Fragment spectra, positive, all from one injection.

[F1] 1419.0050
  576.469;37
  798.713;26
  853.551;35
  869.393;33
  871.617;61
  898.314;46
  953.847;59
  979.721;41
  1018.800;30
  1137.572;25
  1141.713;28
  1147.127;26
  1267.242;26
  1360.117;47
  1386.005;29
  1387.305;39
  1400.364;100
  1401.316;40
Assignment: Ion formula probably C77H146NO17P2+. This scan alone may not settle the call. Some main peaks are unassigned, so the spectrum may be mixed. Elutes at 3940 s.

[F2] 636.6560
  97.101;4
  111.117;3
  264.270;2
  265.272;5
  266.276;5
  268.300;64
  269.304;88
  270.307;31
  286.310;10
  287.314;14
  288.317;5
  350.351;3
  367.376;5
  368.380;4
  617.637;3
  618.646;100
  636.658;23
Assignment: Ion formula probably C42H84NO2+. The selected precursor is its M+2 isotope peak. Elutes at 3941 s.

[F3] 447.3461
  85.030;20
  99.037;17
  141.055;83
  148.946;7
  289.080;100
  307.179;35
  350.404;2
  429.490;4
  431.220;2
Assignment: Ion formula probably C28H47O4+. This scan alone may not settle the call. Some main peaks are unassigned, so the spectrum may be mixed. Elutes at 3943 s.

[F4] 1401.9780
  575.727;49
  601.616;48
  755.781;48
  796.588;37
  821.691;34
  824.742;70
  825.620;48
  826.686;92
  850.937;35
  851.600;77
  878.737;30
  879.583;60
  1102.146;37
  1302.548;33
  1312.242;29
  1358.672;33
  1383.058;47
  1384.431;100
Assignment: Ion formula probably C77H143O17P2+. This ion alone may not settle the call. Some main peaks are unassigned, so the spectrum may be mixed. Elutes at 3944 s.

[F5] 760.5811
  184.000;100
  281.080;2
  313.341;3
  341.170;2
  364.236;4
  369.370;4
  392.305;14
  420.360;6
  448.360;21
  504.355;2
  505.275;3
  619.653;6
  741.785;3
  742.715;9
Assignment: Ion formula probably C42H83NO8P+. This scan alone may not settle the call. Elutes at 3945 s.

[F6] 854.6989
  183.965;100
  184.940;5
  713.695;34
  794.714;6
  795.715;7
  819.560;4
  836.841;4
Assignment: Ion formula probably C50H97NO7P+. This scan alone may not settle the call. Elutes at 3947 s.

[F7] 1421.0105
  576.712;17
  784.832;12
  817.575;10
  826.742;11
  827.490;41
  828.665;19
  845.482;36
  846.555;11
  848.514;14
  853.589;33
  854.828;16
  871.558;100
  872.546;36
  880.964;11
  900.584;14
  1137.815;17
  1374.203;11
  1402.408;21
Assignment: Ion formula probably C77H146NO17P2+. The selected precursor is its M+2 isotope peak. Elutes at 3948 s.

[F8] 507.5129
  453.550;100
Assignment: Ion formula probably C34H67O2+. This scan alone may not settle the call. Some main peaks are unassigned, so the spectrum may be mixed. Elutes at 3950 s.

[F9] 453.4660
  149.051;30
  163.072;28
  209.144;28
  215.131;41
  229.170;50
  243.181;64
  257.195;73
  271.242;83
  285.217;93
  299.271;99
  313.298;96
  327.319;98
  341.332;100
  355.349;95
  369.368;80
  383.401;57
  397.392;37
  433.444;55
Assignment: Ion formula probably C30H61O2+. Some main peaks are unassigned, so the spectrum may be mixed. Elutes at 3952 s.

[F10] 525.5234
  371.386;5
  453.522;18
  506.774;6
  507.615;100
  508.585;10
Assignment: Reads as inorganic or metal-containing ion. Elutes at 3953 s.

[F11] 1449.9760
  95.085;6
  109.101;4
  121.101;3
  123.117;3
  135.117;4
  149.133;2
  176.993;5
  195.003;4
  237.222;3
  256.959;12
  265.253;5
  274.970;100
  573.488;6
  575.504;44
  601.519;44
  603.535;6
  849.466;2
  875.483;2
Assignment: Ion formula probably C79H144NaO17P2+. Elutes at 3953 s.
Peaks: 95.085: C7H11+; 176.993: C3H7NaO5P+; 256.959: C3H8NaO8P2+; 265.253: C18H33O+; 274.970: C3H10NaO9P2+

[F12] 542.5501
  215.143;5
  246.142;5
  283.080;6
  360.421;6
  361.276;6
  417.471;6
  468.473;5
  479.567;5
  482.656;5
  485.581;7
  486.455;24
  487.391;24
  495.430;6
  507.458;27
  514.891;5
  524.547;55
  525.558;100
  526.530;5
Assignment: Ion formula probably C34H72NO3+. This scan alone may not settle the call. Some main peaks are unassigned, so the spectrum may be mixed. Elutes at 3956 s.

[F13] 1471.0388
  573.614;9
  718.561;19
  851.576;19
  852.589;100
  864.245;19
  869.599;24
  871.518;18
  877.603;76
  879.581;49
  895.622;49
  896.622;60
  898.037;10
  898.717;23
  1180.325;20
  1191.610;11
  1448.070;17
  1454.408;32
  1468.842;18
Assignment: Ion formula probably C81H150NO17P2+. Some main peaks are unassigned, so the spectrum may be mixed. Elutes at 3960 s.

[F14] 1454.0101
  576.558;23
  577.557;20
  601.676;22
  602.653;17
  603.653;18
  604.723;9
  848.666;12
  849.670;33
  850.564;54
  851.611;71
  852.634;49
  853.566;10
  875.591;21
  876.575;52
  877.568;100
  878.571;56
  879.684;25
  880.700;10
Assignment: Ion formula probably C81H147O17P2+. This ion alone may not settle the call. Some main peaks are unassigned, so the spectrum may be mixed. Elutes at 3962 s.

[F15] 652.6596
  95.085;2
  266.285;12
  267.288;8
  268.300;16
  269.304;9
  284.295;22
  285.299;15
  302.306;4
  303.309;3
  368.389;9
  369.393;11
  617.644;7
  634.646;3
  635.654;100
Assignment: The ion is C42H86NO3+. Elutes at 3966 s.

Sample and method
Source: Homo sapiens
Mass spectrometer: LTQ Orbitrap Velos
Time: 18 hours
Treatment: MERS-CoV delta16 mutant infection
Method: lipidomics, positive mode
Material: Calu-3 2B4 cells
Project: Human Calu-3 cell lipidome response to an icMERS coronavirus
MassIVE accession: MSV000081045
